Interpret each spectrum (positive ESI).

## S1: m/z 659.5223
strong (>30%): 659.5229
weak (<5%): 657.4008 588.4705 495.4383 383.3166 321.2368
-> Likely formula C39H72O6 ([M+Na]+, ion C39H72NaO6+). This scan alone may not settle the call. Observed at 691 s.
Assigned peaks: 659.5229 C39H72NaO6+ precursor | 383.3166 C23H43O4+

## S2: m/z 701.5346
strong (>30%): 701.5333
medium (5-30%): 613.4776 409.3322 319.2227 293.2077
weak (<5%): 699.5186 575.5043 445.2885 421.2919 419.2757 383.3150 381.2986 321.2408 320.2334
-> Ion formula probably C41H74NaO7+. Observed at 704 s.
Assigned peaks: 701.5333 C41H74NaO7+ precursor | 613.4776 C37H66NaO5+ | 575.5043 C37H67O4+ | 419.2757 C23H40NaO5+ | 409.3322 C25H45O4+ | 383.3150 C23H43O4+ | 320.2334 C20H32O3+• | 319.2227 C18H32NaO3+ | 293.2077 C16H30NaO3+

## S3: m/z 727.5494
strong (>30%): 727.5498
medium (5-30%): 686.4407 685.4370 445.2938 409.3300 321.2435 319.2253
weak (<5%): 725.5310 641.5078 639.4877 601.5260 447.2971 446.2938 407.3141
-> Ion formula probably C43H76NaO7+. Observed at 714 s.

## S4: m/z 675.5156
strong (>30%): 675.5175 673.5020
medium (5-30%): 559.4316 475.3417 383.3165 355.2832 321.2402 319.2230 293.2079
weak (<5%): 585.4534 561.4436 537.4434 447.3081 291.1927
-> Ion formula probably C39H72NaO7+. This scan alone may not settle the call. Observed at 693 s.

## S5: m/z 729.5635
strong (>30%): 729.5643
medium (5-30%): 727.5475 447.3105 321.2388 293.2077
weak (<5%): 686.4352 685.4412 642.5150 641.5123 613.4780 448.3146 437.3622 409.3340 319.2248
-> Ion formula probably C43H78NaO7+. Observed at 732 s.
Assigned peaks: 729.5643 C43H78NaO7+ precursor | 642.5150 C39H71NaO5+• | 613.4780 C37H66NaO5+ | 447.3105 C27H43O5+ | 437.3622 C27H49O4+ | 321.2388 C18H34NaO3+ | 293.2077 C16H30NaO3+

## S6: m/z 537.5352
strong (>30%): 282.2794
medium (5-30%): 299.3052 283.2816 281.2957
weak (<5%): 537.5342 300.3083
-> Tentatively N-[2-(hexadecanoylamino)ethyl]hexadecanamide, CCCCCCCCCCCCCCCC(=O)NCCNC(=O)CCCCCCCCCCCCCCC or a related isomer (C34H68N2O2, [M+H]+). Likely class: Fatty Acyls. Observed at 719 s.
Assigned peaks: 537.5342 C34H69N2O2+ precursor | 299.3052 C18H39N2O+ | 282.2794 C18H36NO+ | 281.2957 C18H37N2+
Chance of each structure for C34H68N2O2 [M+H]+: N-[2-(hexadecanoylamino)ethyl]hexadecanamide, CCCCCCCCCCCCCCCC(=O)NCCNC(=O)CCCCCCCCCCCCCCC, p=0.68 | not listed, p=0.32

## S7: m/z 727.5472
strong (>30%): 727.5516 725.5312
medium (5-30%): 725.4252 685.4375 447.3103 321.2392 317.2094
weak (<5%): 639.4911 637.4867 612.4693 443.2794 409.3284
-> Ion formula probably C43H76NaO7+. This scan alone may not settle the call. Observed at 703 s.

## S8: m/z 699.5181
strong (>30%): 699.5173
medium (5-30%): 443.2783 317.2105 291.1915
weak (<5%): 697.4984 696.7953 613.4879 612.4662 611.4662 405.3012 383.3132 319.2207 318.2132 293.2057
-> Ion formula probably C41H72NaO7+. Observed at 689 s.
Assigned peaks: 699.5173 C41H72NaO7+ precursor | 443.2783 C25H40NaO5+ | 405.3012 C25H41O4+ | 317.2105 C20H29O3+ | 291.1915 C16H28NaO3+

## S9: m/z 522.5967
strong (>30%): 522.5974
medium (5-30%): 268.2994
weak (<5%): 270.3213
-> Composition C36H76N+; not identified further. This scan alone may not settle the call. Observed at 734 s.
Assigned peaks: 522.5974 C36H76N+ precursor | 268.2994 C18H38N+

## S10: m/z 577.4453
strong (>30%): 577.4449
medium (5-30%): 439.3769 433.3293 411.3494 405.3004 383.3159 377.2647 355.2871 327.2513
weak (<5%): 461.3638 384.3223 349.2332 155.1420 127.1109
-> Composition C33H62NaO6+; not identified further. Likely class: Glycerolipids. Observed at 702 s.
Assigned peaks: 577.4449 C33H62NaO6+ precursor | 433.3293 C25H46NaO4+ | 383.3159 C23H43O4+ | 377.2647 C21H38NaO4+ | 349.2332 C19H34NaO4+ | 155.1420 C10H19O+ | 127.1109 C8H15O+

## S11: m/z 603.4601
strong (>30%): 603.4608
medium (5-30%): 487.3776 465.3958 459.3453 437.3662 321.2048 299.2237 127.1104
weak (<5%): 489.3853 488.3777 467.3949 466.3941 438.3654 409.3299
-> Ion formula probably C35H64NaO6+. This scan alone may not settle the call. Observed at 708 s.

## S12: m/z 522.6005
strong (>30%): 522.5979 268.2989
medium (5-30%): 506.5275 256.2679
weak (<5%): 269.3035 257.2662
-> Ion formula probably C36H76N+. This scan alone may not settle the call. Observed at 740 s.
Assigned peaks: 522.5979 C36H76N+ precursor | 268.2989 C18H38N+
Chance of each structure for C36H76N [M]+: diethyl(dihexadecyl)azanium, CCCCCCCCCCCCCCCC[N+](CC)(CC)CCCCCCCCCCCCCCCC, p=0.08 | didecyl(dioctyl)azanium, CCCCCCCCCC[N+](CCCCCCCC)(CCCCCCCC)CCCCCCCCCC, p=0.04 | CCCCCCCCCCCCCCCCC[N+](C)(CC)CCCCCCCCCCCCCCCC (in silico), p=0.03 | not listed, p=0.85

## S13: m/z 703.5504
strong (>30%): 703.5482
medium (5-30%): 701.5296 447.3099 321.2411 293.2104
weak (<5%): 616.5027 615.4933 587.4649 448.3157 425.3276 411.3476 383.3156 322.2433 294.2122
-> Ion formula probably C41H76NaO7+. Observed at 730 s.
Assigned peaks: 703.5482 C41H76NaO7+ precursor | 615.4933 C37H68NaO5+ | 587.4649 C35H64NaO5+ | 425.3276 C25H45O5+ | 411.3476 C25H47O4+ | 383.3156 C23H43O4+ | 293.2104 C18H29O3+

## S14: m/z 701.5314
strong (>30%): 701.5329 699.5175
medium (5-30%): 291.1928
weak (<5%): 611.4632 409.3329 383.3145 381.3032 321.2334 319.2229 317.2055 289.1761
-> Ion formula probably C41H74NaO7+. This scan alone may not settle the call. Observed at 695 s.

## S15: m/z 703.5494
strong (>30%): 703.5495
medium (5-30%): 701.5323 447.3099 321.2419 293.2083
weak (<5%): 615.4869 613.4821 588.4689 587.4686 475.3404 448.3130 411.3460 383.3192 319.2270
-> Ion formula probably C41H76NaO7+. Observed at 729 s.

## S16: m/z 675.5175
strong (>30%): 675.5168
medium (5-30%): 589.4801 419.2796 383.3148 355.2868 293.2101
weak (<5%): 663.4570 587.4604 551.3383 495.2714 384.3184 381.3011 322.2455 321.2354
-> Ion formula probably C39H72NaO7+. Observed at 706 s.
Assigned peaks: 675.5168 C39H72NaO7+ precursor | 587.4604 C35H64NaO5+ | 383.3148 C23H43O4+ | 381.3011 C23H41O4+ | 293.2101 C18H29O3+

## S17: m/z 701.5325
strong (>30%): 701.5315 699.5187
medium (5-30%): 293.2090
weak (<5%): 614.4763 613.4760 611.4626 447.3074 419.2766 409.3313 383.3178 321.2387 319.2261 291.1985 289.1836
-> Ion formula probably C41H74NaO7+. This scan alone may not settle the call. Observed at 697 s.

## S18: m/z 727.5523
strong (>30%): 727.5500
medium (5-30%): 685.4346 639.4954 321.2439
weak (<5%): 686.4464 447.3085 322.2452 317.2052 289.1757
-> Ion formula probably C43H76NaO7+. This scan alone may not settle the call. Observed at 722 s.

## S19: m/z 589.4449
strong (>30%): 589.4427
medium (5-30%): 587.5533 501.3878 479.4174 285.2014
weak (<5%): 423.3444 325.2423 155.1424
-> Ion formula probably C34H62NaO6+. Observed at 696 s.

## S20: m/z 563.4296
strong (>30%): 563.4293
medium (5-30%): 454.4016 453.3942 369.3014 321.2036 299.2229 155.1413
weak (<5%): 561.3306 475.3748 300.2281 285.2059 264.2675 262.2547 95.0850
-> Composition C32H60NaO6+; not identified further. This scan alone may not settle the call. Observed at 692 s.

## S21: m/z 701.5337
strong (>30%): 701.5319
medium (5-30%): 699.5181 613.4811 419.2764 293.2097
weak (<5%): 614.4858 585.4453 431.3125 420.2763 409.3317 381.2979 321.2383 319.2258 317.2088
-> Ion formula probably C41H74NaO7+. Likely class: Glycerolipids. Observed at 699 s.
Assigned peaks: 701.5319 C41H74NaO7+ precursor | 585.4453 C35H62NaO5+ | 409.3317 C25H45O4+ | 321.2383 C18H34NaO3+ | 319.2258 C20H31O3+

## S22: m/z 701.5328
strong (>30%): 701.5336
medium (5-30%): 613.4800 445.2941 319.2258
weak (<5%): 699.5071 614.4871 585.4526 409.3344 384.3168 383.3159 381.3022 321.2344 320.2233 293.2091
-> Ion formula probably C41H74NaO7+. Observed at 705 s.
Assigned peaks: 701.5336 C41H74NaO7+ precursor | 383.3159 C23H43O4+ | 319.2258 C20H31O3+

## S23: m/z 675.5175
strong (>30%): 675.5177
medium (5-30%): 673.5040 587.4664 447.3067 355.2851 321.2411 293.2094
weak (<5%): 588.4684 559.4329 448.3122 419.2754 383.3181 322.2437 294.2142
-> Ion formula probably C39H72NaO7+. Observed at 696 s.
Assigned peaks: 675.5177 C39H72NaO7+ precursor | 559.4329 C33H60NaO5+ | 447.3067 C25H44NaO5+ | 419.2754 C23H40NaO5+ | 355.2851 C21H39O4+

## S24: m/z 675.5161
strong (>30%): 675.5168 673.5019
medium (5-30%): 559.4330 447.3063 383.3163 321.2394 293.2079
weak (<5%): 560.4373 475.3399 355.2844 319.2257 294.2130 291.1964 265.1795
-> Ion formula probably C39H72NaO7+. Likely class: Glycerolipids. This scan alone may not settle the call. Observed at 694 s.
Assigned peaks: 675.5168 C39H72NaO7+ precursor | 559.4330 C33H60NaO5+ | 475.3399 C27H48NaO5+ | 447.3063 C25H44NaO5+ | 383.3163 C23H43O4+ | 355.2844 C21H39O4+ | 321.2394 C18H34NaO3+ | 319.2257 C20H31O3+ | 293.2079 C16H30NaO3+ | 291.1964 C18H27O3+ | 265.1795 C16H25O3+

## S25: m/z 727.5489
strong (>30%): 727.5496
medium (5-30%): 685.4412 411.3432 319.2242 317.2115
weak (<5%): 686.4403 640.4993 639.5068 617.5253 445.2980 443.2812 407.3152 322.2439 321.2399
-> Ion formula probably C43H76NaO7+. Observed at 724 s.
Assigned peaks: 727.5496 C43H76NaO7+ precursor | 640.4993 C39H69NaO5+• | 617.5253 C41H70NaO2+ | 411.3432 C23H48NaO4+ | 407.3152 C25H43O4+ | 319.2242 C18H32NaO3+ | 317.2115 C20H29O3+

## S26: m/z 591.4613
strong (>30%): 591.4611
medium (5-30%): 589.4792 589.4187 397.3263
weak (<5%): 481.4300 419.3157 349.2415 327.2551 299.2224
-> Composition C34H64NaO6+; not identified further. This scan alone may not settle the call. Observed at 722 s.

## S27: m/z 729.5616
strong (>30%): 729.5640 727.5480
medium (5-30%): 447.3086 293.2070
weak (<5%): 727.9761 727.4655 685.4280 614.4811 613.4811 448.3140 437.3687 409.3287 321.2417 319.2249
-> Ion formula probably C43H78NaO7+. This scan alone may not settle the call. Observed at 730 s.

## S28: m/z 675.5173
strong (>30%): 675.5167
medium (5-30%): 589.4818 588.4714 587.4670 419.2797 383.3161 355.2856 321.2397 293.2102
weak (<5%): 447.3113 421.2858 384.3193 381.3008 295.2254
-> Ion formula probably C39H72NaO7+. Observed at 702 s.
Assigned peaks: 675.5167 C39H72NaO7+ precursor | 587.4670 C37H63O5+ | 383.3161 C23H43O4+ | 381.3008 C23H41O4+ | 355.2856 C21H39O4+ | 321.2397 C18H34NaO3+ | 293.2102 C18H29O3+

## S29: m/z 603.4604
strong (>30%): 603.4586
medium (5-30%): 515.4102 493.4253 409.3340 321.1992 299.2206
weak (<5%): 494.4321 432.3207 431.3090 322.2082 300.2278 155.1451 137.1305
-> Ion formula probably C35H64NaO6+. Observed at 710 s.
Assigned peaks: 603.4586 C35H64NaO6+ precursor | 515.4102 C33H55O4+ | 493.4253 C31H57O4+ | 299.2206 C17H31O4+

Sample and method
Source given for the study: food metagenome
Instrument: maXis
Preparation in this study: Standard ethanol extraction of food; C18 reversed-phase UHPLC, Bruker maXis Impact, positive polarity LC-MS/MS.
Method: C18 RP-UHPLC, positive polarity, maXis Impact
Extract: ethanol
Material: food
Title: GFOP - Food - Plate9 complex
Accession: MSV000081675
